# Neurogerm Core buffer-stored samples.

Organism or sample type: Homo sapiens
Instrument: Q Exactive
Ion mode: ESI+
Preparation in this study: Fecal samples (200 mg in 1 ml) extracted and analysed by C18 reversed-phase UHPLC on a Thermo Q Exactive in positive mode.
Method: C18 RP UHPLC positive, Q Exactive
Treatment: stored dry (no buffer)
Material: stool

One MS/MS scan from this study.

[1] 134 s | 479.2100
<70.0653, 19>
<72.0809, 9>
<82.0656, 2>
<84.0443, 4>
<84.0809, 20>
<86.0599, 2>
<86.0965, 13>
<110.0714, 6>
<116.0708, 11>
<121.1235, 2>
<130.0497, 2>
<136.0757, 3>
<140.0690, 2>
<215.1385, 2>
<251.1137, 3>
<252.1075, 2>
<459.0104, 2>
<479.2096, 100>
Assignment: Best ion formula, uncertain: C20H32N4NaO8+. Another ion of the same compound would help confirm this.
Peak assignments: 70.0653 = C4H8N+ | 72.0809 = C4H10N+ | 82.0656 = C5H8N+ | 84.0443 = C4H6NO+ | 84.0809 = C5H10N+ | 86.0599 = C4H8NO+ | 86.0965 = C5H12N+ | 110.0714 = C5H8N3+ | 116.0708 = C5H10NO2+ | 130.0497 = C5H8NO3+ | 136.0757 = C8H10NO+ | 215.1385 = C10H19N2O3+ | 252.1075 = C9H18NO7+ | 479.2096 = precursor
